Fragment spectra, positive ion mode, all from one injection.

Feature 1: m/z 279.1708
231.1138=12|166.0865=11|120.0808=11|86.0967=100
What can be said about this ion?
[M+H]+ of C15H22N2O3; probably H-Leu-Phe-OH, CC(C)CC(N)C(=O)NC(Cc1ccccc1)C(=O)O or a near isomer. Class: Carboxylic acids and derivatives. Estimated probability 0.73. Observed at 3.2 min.
Candidates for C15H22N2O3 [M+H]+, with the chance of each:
H-Leu-Phe-OH, CC(C)CC(N)C(=O)NC(Cc1ccccc1)C(=O)O, p=0.26
H-Ile-Phe, CCC(C)C(N)C(=O)NC(Cc1ccccc1)C(=O)O, p=0.06
none of these, p=0.68

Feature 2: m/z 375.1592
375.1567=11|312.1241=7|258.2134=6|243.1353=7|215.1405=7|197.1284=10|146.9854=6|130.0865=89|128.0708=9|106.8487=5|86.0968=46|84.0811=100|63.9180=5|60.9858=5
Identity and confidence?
Best ion formula, uncertain: C16H27N2O6S+. This ion alone may not settle the call. Estimated probability 0.59. Observed at 2.7 min.

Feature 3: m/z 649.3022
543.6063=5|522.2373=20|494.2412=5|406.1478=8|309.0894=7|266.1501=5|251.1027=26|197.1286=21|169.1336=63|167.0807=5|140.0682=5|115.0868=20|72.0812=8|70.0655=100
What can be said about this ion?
Fragments with one fitting formula: 115.0868 C5H11N2O+, 72.0812 C4H10N+, 70.0655 C4H8N+. No formula scored well. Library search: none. Observed at 4.8 min.

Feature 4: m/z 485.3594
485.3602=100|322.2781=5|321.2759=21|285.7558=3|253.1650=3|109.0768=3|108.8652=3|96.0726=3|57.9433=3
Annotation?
Fragments with one fitting formula: 109.0768 C6H9N2+. Formula candidates: C26H49N2O6+ (score 0.09, explains 47%). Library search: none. Observed at 7.1 min.

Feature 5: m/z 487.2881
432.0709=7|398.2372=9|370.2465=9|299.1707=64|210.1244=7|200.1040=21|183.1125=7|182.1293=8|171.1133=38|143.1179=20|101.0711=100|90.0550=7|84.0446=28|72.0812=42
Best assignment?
Fragments with one fitting formula: 171.1133 C8H15N2O2+, 101.0711 C4H9N2O+, 90.0550 C3H8NO2+, 84.0446 C4H6NO+, 72.0812 C4H10N+. Formula candidates: C21H39N6O7+ (score 0.16, explains 88%). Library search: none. Observed at 2.1 min.

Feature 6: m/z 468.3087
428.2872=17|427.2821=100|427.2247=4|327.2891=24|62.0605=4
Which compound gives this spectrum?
Mass differences fit C2H8NO4P to 327.2891. Formula candidates: C22H47NO7P+ (score 0.43, explains 60%). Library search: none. Observed at 6.4 min.

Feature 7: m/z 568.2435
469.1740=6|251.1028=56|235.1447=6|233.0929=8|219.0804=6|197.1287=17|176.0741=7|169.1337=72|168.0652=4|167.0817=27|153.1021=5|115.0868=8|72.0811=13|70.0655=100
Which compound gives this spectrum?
Fragments with one fitting formula: 115.0868 C5H11N2O+, 72.0811 C4H10N+, 70.0655 C4H8N+. No formula scored well. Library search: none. Observed at 4.5 min.

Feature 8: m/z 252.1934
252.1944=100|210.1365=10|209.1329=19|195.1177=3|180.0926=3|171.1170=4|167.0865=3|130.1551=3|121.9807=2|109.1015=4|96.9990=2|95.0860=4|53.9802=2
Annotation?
Composition C13H27NNaO2+; not identified further. This ion alone may not settle the call. Observed at 4.4 min.

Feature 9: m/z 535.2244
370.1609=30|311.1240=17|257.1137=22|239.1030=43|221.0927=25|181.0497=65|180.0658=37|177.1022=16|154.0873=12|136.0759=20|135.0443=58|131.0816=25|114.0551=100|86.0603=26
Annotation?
Fragments with one fitting formula: 154.0873 C8H12NO2+, 136.0759 C8H10NO+, 131.0816 C5H11N2O2+, 114.0551 C5H8NO2+, 86.0603 C4H8NO+. Formula candidates: C21H35N4O12+ (score 0.20, explains 97%). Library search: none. Observed at 0.3 min.

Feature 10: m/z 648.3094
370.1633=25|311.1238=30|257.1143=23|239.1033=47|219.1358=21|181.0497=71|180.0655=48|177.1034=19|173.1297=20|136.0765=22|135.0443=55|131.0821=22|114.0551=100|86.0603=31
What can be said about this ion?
Fragments with one fitting formula: 136.0765 C8H10NO+, 114.0551 C5H8NO2+, 86.0603 C4H8NO+. No formula scored well. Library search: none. Observed at 2.2 min.

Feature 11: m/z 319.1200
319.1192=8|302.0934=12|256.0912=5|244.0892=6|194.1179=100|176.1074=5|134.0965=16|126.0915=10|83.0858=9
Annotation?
Mass differences fit NH3 to 302.0934. Fragments with one fitting formula: 134.0965 C9H12N+, 126.0915 C7H12NO+, 83.0858 C6H11+. Formula candidates: C17H20ClN2O2+ (score 0.83, explains 84%); C13H20N4NaO2S+ (score 0.16, explains 84%). Top candidate: [M+H]+ of C17H19ClN2O2. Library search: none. Observed at 3.4 min.

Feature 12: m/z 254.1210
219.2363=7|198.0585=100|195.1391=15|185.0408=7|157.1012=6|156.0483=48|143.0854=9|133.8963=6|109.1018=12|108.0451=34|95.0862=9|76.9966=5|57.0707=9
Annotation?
Mass differences fit C4H8 to 198.0585. Best ion formula, uncertain: C13H20NO2S+. Estimated probability 0.65. Observed at 5.0 min.

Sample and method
Organism or sample type: Rattus norvegicus
MS platform: Q Exactive
Study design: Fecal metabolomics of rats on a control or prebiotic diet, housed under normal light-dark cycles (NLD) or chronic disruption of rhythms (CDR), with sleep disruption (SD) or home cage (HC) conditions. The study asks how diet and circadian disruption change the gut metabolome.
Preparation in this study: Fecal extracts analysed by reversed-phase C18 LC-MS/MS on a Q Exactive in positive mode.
Treatment: prebiotic diet
Material: feces
Setting: normal light-dark cycle
Dataset: ONR Primary - Rat - fecal
